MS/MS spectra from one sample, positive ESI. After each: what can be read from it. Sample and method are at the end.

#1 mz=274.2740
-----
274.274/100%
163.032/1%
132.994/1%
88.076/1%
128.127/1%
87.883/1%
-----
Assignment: Tentative composition C16H36NO2+.

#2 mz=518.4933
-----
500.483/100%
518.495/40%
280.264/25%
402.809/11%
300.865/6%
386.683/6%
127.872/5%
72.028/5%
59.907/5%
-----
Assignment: Neutral losses: H2O to 500.483. Ranked ion formulas (unconfirmed): C34H64NO2+ (50% of fragment height). Under C34H64NO2+: fragment formulas: 500.483 C34H62NO+, 280.264 C18H34NO+.

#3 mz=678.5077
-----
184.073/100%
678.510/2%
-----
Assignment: Ion C36H73NO8P+, likely [M+H]+ of C36H72NO8P; structure open. Class: Glycerophospholipids.
Annotated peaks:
678.510 precursor
184.073 C5H15NO4P+

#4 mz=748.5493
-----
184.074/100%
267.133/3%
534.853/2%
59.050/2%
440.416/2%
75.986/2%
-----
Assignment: Probably PS O-34:1, C40H78NO9P, as [M+H]+.
Annotated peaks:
184.074 C5H15NO4P+

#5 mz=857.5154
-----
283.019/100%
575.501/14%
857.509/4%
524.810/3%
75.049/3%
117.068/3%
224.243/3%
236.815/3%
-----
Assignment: Ion C43H79NaO13P+, likely [M+Na]+ of C43H79O13P; structure open. Class: Glycerophospholipids.
Annotated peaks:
857.509 precursor
283.019 C6H13NaO9P+

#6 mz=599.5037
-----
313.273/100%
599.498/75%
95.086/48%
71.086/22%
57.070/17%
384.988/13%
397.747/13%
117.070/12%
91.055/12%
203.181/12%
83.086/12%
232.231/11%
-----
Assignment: Ranked ion formulas (unconfirmed): C39H67O4+ (72% of fragment height). The first would be C39H66O4 as [M+H]+. Under C39H67O4+: peaks explained: 313.273 C19H37O3+, 117.070 C9H9+, 95.086 C7H11+, 91.055 C7H7+, 83.086 C6H11+, 71.086 C5H11+, 57.070 C4H9+.

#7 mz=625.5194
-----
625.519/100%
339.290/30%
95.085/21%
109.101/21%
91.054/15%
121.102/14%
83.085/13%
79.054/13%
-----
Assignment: Tentative composition C41H69O4+. This spectrum alone may not be enough to confirm it.
Annotated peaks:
625.519 precursor
339.290 C21H39O3+
121.102 C9H13+
109.101 C8H13+
95.085 C7H11+
91.054 C7H7+
83.085 C6H11+
79.054 C6H7+

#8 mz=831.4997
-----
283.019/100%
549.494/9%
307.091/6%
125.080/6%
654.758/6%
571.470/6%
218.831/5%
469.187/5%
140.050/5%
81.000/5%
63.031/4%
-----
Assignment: Ion C41H77NaO13P+, likely [M+Na]+ of C41H77O13P; structure open. Class: Glycerophospholipids.
Annotated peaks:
307.091 C10H21NaO7P+
283.019 C6H13NaO9P+

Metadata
Species: Homo sapiens
Instrument: Thermo Q Exactive Orbitrap
Study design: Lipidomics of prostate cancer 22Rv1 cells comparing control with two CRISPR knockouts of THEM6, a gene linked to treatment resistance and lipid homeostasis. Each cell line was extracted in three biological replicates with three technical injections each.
Run details: strain: 22Rv1; extract: butanol-methanol 1:1; material: prostate cancer cells; genotype: wild type control; condition: 22rv1_CTL
Study: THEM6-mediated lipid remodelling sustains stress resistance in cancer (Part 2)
